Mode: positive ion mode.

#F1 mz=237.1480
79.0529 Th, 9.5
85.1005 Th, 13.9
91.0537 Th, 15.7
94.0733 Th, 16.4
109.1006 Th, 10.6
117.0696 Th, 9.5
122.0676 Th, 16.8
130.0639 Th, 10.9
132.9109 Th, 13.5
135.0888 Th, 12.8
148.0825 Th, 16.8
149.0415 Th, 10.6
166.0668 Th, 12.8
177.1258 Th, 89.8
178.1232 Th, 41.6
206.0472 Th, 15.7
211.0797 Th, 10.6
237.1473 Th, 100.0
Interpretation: Tentative composition C14H21O3+. tR 206 s.

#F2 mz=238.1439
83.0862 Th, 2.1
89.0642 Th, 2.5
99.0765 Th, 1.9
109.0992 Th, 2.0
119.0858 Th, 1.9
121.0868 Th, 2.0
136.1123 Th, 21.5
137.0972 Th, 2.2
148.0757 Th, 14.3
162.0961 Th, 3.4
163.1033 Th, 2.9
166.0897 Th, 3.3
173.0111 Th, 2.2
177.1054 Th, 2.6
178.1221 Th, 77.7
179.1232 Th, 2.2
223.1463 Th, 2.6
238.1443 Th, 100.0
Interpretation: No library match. Ranked ion formulas (unconfirmed): C13H20NO3+ 0.09. Mass differences fit C2H4O2 to 178.1221. tR 201 s.

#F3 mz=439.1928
119.0827 Th, 6.4
121.1007 Th, 6.9 [C9H13+]
128.0602 Th, 5.4
135.0795 Th, 3.8 [C9H11O+]
157.1214 Th, 5.4 [C9H17O2+]
159.1186 Th, 4.8
172.1138 Th, 4.1
177.1261 Th, 15.7 [C12H17O+]
217.1510 Th, 3.8
225.1848 Th, 10.6 [C14H25O2+]
259.1331 Th, 5.5
283.1686 Th, 4.0 [C19H23O2+ (loss of CH9NaO7)]
319.1526 Th, 7.8 [C18H23O5+ (loss of C2H9NaO4)]
320.1661 Th, 3.9
379.1737 Th, 27.0 [C20H27O7+ (loss of H5NaO2)]
437.2344 Th, 33.2
437.2897 Th, 8.9
439.1930 Th, 100.0 [precursor]
Interpretation: Tentative composition C20H32NaO9+. Estimated probability 0.55. tR 206 s.

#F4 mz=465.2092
101.0581 Th, 2.5
119.0838 Th, 2.3
121.1012 Th, 1.3 [C9H13+]
133.0969 Th, 1.3
135.1151 Th, 1.3
143.0823 Th, 1.3
145.1025 Th, 3.3
147.1164 Th, 5.7 [C11H15+]
157.0997 Th, 1.2 [C12H13+]
203.1423 Th, 4.4 [C14H19O+]
265.1767 Th, 1.5 [C14H26NaO3+]
285.1512 Th, 1.9
345.1594 Th, 2.8
405.1886 Th, 18.1 [C22H29O7+ (loss of H5NaO2)]
406.1909 Th, 4.1
407.1995 Th, 4.1
463.1956 Th, 1.2
465.2090 Th, 100.0 [precursor]
Interpretation: Composition C22H34NaO9+; not identified further. A better scan would help confirm this. Estimated probability 0.90. tR 213 s.

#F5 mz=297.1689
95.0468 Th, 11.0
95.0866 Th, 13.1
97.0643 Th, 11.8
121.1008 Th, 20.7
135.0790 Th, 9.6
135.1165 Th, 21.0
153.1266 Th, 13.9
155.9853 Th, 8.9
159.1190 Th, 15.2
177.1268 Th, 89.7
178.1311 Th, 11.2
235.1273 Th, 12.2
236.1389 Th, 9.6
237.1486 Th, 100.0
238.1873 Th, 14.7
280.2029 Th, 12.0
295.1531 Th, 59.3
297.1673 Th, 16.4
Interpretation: Tentative composition C16H25O5+. tR 205 s.

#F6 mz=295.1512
79.0506 Th, 5.0
81.0654 Th, 3.1
93.0707 Th, 8.4
107.0858 Th, 2.8 [C8H11+ (loss of C6H13NaO5)]
119.0856 Th, 9.5 [C9H11+ (loss of C5H13NaO5)]
129.0730 Th, 3.9
131.0865 Th, 3.9
133.0868 Th, 4.2
135.1153 Th, 7.8 [C10H15+ (loss of C4H9NaO5)]
157.0197 Th, 2.8
175.1069 Th, 4.5
177.1235 Th, 4.6 [C10H18NaO+ (loss of C4H6O4)]
211.0872 Th, 3.6
233.1178 Th, 4.5
235.1285 Th, 37.7 [C12H20NaO3+ (loss of C2H4O2)]
236.1458 Th, 5.7
293.1416 Th, 5.1
295.1502 Th, 100.0 [precursor]
Interpretation: Tentative composition C14H24NaO5+. Estimated probability 0.80. tR 202 s.
Candidates for C14H24O5 [M+Na]+, with the chance of each: CC(=O)OC1CC(C(C)(C)O)C(OC(C)=O)CC1C (0.14) | CCC(OC(C)=O)C(C)C1CCC(C(C)C(=O)O)O1 (in silico) (0.03) | other (0.83)

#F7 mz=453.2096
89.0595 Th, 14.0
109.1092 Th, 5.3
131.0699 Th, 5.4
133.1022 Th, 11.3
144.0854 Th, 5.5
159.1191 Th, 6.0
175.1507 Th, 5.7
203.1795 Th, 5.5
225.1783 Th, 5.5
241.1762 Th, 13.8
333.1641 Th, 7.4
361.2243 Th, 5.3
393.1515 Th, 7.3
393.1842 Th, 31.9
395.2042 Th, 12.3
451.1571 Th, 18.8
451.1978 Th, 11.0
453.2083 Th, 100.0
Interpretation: Tentative composition C21H34NaO9+. tR 211 s.

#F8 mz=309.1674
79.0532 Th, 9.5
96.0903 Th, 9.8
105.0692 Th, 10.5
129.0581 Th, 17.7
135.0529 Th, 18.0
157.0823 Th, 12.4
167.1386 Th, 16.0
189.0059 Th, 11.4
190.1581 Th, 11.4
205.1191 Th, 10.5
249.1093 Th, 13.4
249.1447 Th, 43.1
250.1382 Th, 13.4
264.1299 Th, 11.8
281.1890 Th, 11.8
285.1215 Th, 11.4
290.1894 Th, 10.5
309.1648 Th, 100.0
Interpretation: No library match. No confident formula. Mass differences fit C2H4O2 to 249.1447. Small ions: 105.0692 C8H9+. tR 212 s.

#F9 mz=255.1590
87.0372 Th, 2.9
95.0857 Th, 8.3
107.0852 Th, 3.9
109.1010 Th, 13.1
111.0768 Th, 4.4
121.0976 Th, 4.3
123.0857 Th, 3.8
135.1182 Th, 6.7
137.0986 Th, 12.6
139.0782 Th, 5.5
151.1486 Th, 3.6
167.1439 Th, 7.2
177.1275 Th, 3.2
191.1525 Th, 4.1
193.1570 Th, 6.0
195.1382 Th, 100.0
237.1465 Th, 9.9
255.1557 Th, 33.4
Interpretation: Tentative composition C14H23O4+. A better scan would help confirm this. tR 201 s.

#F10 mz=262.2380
85.1004 Th, 0.9 [C6H13+ (loss of C8H19NO3)]
88.0743 Th, 3.4 [C4H10NO+ (loss of C10H22O2)]
108.0899 Th, 0.7
118.0862 Th, 0.6
121.0923 Th, 0.6
122.0812 Th, 2.1 [C4H12NO3+ (loss of C10H20)]
141.0232 Th, 0.8
157.1014 Th, 0.8
200.2054 Th, 0.9
213.0870 Th, 0.6
214.2165 Th, 17.4 [C13H28NO+ (loss of CH4O2)]
215.2207 Th, 1.2
250.0020 Th, 0.5
260.2641 Th, 0.6
262.2375 Th, 100.0 [precursor]
Interpretation: Tentative composition C14H32NO3+. A better scan would help confirm this. Estimated probability 0.72. tR 200 s.

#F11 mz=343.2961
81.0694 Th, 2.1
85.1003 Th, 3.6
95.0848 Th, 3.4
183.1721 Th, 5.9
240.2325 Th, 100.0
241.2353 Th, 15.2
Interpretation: Composition C19H39N2O3+; not identified further. A better scan would help confirm this. tR 217 s.

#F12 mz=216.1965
79.0555 Th, 3.8
87.0436 Th, 8.8 [C4H7O2+ (loss of C8H19N)]
101.0669 Th, 4.8
126.9712 Th, 2.3
137.9647 Th, 2.8
143.0811 Th, 3.4
156.1783 Th, 22.3
157.0885 Th, 2.8
174.1840 Th, 93.7 [C10H24NO+ (loss of C2H2O)]
175.1906 Th, 3.4
179.1388 Th, 3.4
198.1876 Th, 9.8
200.9827 Th, 3.6
216.1945 Th, 100.0 [precursor]
Interpretation: Tentative composition C12H26NO2+. A better scan would help confirm this. Estimated probability 0.70. tR 204 s.
Candidates for C12H25NO2 [M+H]+, with the chance of each: CC(=O)NCCCCCCCCCCO (in silico) (0.09) | CCCCCCCCN(CCO)C(C)=O (in silico) (0.03) | other (0.88)

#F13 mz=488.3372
89.0578 Th, 6.6
93.0684 Th, 5.1
119.0867 Th, 8.2
135.0797 Th, 10.5 [C9H11O+]
135.1172 Th, 5.3
149.1328 Th, 6.2
159.1169 Th, 12.7 [C12H15+]
161.0934 Th, 5.7
161.1322 Th, 27.7 [C12H17+]
201.1627 Th, 6.5 [C15H21+]
271.2038 Th, 18.6 [C19H27O+]
381.2774 Th, 10.4 [C26H37O2+ (loss of C3H9NO3)]
407.3257 Th, 8.5
410.3051 Th, 14.0
428.3175 Th, 41.1
429.3218 Th, 15.1
470.3253 Th, 10.1 [C29H44NO4+ (loss of H2O)]
488.3374 Th, 100.0 [precursor]
Interpretation: Composition C29H46NO5+; not identified further. Estimated probability 0.95. tR 210 s.

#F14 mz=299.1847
79.0532 Th, 59.9 [C6H7+]
81.0666 Th, 22.4
93.0691 Th, 35.8 [C7H9+]
95.0839 Th, 63.6
105.0688 Th, 16.9 [C8H9+ (loss of C8H18O5)]
107.0832 Th, 21.0
109.1013 Th, 17.8 [C8H13+ (loss of C8H14O5)]
121.1006 Th, 100.0 [C9H13+ (loss of C7H14O5)]
122.1040 Th, 29.0
125.0934 Th, 30.3
133.0980 Th, 17.8
135.1171 Th, 17.8 [C10H15+ (loss of C6H12O5)]
161.1316 Th, 88.4 [C12H17+ (loss of C4H10O5)]
179.1392 Th, 36.0
183.1011 Th, 17.8 [C10H15O3+ (loss of C6H12O2)]
237.1590 Th, 16.9
257.2466 Th, 31.2
299.1808 Th, 48.3 [precursor]
Interpretation: Tentative composition C16H27O5+. Estimated probability 0.81. tR 208 s.
Candidates for C16H26O5 [M+H]+, with the chance of each: CC(=O)OCCCC(=O)C1(C)CC(OC(C)=O)CC1(C)C (0.15) | COC1OC(OC(C)=O)C23OCCC2C(C)CCC3C1C (0.07) | other (0.78)

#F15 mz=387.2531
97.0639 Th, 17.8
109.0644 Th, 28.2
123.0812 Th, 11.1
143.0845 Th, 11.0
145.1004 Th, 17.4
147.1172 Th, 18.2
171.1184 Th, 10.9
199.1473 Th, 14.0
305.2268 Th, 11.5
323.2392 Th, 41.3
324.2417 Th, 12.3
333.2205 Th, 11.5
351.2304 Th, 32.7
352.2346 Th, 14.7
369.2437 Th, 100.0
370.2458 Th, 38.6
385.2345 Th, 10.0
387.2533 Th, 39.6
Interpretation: Composition C24H35O4+; not identified further. A better scan would help confirm this. tR 214 s.

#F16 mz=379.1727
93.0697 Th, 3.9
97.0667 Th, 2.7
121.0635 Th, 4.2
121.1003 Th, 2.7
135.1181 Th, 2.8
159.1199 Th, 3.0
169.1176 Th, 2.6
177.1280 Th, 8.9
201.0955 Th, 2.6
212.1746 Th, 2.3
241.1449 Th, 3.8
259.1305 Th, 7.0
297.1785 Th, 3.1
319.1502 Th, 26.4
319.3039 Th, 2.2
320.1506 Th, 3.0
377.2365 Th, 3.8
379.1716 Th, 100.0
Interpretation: Tentative composition C18H28NaO7+. tR 202 s.

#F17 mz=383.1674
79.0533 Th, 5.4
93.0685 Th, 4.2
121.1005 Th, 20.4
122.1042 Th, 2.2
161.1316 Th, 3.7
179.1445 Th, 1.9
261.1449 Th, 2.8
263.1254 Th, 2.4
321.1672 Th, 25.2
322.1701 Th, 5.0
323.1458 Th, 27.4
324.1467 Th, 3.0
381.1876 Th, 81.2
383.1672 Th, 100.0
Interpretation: Likely formula C17H28O8 ([M+Na]+, ion C17H28NaO8+). tR 207 s.

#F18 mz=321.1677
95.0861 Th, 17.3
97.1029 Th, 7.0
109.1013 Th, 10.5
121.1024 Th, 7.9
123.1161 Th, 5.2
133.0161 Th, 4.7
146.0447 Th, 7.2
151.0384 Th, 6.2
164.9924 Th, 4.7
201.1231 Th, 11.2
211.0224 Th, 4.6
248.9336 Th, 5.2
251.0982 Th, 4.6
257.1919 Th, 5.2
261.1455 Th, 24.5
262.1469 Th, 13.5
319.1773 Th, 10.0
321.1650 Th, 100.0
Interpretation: Tentative composition C16H26NaO5+. A better scan would help confirm this. tR 214 s.

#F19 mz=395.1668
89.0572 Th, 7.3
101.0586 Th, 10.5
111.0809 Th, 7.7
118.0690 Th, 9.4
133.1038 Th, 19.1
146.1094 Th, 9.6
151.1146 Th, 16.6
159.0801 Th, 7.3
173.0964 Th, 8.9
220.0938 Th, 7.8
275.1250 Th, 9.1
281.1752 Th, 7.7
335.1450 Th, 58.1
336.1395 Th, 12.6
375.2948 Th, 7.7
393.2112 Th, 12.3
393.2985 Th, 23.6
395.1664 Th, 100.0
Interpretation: Tentative composition C18H28NaO8+. tR 213 s.

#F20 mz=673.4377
89.0591 Th, 10.5 [C4H9O2+]
133.0850 Th, 11.5 [C6H13O3+]
171.1377 Th, 100.0 [C10H19O2+]
172.1410 Th, 9.2
177.1121 Th, 4.7 [C8H17O4+]
215.1643 Th, 2.6
303.2154 Th, 2.3
Interpretation: [M+H]+ of C32H64O14; best candidate, uncertain: CCCCCCCC(=O)OCCOCCOCCOCCOCCOCCOCCOCCOCCOCCOCCOCCO. Class: Fatty Acyls. Estimated probability 0.69. tR 228 s.
Candidates for C32H64O14 [M+H]+, with the chance of each: CCCCCCCC(=O)OCCOCCOCCOCCOCCOCCOCCOCCOCCOCCOCCOCCO (0.69) | CCCCC(CC)C(=O)OCCOCCOCCOCCOCCOCCOCCOCCOCCOCCOCCOCCO (0.08) | other (0.23)

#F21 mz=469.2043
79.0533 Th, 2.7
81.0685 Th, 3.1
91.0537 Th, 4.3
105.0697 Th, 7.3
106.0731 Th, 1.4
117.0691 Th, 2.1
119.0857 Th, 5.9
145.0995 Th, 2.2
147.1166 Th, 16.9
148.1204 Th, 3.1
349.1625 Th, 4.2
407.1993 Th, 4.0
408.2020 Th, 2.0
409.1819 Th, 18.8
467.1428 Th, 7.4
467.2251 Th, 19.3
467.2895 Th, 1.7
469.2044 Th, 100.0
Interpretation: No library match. No confident formula. Mass differences fit C2H4O2 to 409.1819, C12H20O10 to 145.0995. Small ions: 147.1166 C11H15+, 117.0691 C9H9+, 105.0697 C8H9+, 91.0537 C7H7+, 79.0533 C6H7+. Possible markers: 91.0537 (benzyl or tropylium). tR 217 s.

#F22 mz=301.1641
77.0357 Th, 4.4
79.0531 Th, 18.3 [C6H7+]
81.0693 Th, 9.3 [C6H9+]
83.0478 Th, 4.4 [C5H7O+]
91.0543 Th, 4.3 [C7H7+]
93.0685 Th, 40.5 [C7H9+]
95.0876 Th, 4.9
96.0541 Th, 6.3
105.0684 Th, 5.3 [C8H9+ (loss of C7H16O6)]
119.0880 Th, 4.6
121.1008 Th, 100.0 [C9H13+ (loss of C6H12O6)]
122.1011 Th, 5.5
123.0794 Th, 7.6 [C8H11O+ (loss of C7H14O5)]
123.1153 Th, 6.9 [C9H15+ (loss of C6H10O6)]
161.1332 Th, 5.1
183.1073 Th, 4.3
240.1656 Th, 4.7
299.1436 Th, 7.1
Interpretation: Likely formula C15H24O6 ([M+H]+, ion C15H25O6+). A better scan would help confirm this. Estimated probability 0.75. tR 206 s.

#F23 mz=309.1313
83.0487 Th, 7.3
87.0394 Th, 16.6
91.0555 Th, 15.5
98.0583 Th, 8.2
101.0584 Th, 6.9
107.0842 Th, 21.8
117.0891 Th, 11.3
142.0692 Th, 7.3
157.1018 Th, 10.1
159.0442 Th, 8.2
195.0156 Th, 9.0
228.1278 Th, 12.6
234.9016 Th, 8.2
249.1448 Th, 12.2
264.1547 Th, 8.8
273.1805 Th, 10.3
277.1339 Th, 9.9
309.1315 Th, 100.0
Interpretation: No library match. No confident formula. Small ions: 83.0487 C5H7O+. tR 205 s.

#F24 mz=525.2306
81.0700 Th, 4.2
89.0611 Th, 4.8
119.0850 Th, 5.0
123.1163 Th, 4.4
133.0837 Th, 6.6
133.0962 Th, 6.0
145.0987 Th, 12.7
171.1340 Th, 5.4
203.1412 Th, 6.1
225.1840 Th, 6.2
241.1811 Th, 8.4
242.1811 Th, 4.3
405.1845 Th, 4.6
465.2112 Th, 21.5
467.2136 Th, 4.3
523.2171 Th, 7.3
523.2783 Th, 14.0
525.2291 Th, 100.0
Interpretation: Tentative composition C24H38NaO11+. tR 213 s.

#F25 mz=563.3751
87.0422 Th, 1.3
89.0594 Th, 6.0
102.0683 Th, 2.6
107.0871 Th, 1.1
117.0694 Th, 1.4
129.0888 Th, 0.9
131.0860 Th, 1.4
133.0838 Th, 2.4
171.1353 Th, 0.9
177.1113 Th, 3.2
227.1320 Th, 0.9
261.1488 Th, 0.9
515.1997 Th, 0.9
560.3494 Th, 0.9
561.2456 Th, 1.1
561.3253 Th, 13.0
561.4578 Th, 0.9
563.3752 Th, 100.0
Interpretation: Tentative composition C27H56NaO10+. This ion alone may not settle the call. tR 211 s.

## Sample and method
Species: Homo sapiens
Acquired on: maXis
Study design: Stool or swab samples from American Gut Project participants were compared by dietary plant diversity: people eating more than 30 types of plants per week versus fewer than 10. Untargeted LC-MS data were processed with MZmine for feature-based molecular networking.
Sample: method: maXis QTOF LC-MS
Dataset: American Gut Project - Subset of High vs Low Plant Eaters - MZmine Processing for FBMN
